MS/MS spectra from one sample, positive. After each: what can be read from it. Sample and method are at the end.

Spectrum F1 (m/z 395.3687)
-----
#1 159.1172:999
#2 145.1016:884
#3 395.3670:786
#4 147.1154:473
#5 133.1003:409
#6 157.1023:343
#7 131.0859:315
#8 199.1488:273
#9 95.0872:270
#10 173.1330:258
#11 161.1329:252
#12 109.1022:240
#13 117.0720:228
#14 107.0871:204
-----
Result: Ion C29H47+, likely [M+H-2H2O]+ of C29H50O2; structure open. Estimated probability 0.88. Retention 7.7 min.
Peak assignments: 395.3670 C29H47+ precursor; 199.1488 C15H19+; 173.1330 C13H17+; 161.1329 C12H17+; 159.1172 C12H15+; 157.1023 C12H13+; 147.1154 C11H15+; 145.1016 C11H13+; 133.1003 C10H13+; 131.0859 C10H11+; 117.0720 C9H9+; 109.1022 C8H13+; 107.0871 C8H11+; 95.0872 C7H11+

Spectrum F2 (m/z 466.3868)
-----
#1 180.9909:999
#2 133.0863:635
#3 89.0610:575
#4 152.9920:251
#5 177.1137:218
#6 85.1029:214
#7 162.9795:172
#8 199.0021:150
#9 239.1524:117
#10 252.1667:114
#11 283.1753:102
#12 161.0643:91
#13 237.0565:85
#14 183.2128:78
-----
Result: Small ions: 89.0610 C4H9O2+, 85.1029 C6H13+. Commonly read as 89.0610 (polyethylene glycol unit), though other structures fit. No confident formula. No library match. Retention 7.5 min.

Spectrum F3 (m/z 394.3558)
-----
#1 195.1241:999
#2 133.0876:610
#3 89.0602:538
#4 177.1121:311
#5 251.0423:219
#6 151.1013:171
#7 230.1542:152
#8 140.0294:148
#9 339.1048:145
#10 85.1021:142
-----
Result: Tentatively 2-[2-[2-(2-tridecoxyethoxy)ethoxy]ethoxy]ethanol, CCCCCCCCCCCCCOCCOCCOCCOCCO or a related isomer (C21H44O5, [M+NH4]+). This scan alone may not settle the call. Estimated probability 0.58. Retention 7.5 min.
Peak assignments: 195.1241 C8H19O5+; 85.1021 C6H13+
Structure candidates for C21H44O5 [M+NH4]+, most likely first: 2-[2-[2-(2-tridecoxyethoxy)ethoxy]ethoxy]ethanol, CCCCCCCCCCCCCOCCOCCOCCOCCO, p=0.58; not listed, p=0.42

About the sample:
Organism or sample type: Homo sapiens
Mass spectrometer: maXis
Preparation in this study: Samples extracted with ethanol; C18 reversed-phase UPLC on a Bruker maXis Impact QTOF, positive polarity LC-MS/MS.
Material: skin swab
Clinical group: healthy late preterm infant
Method: C18 RP-UPLC maXis Impact positive mode
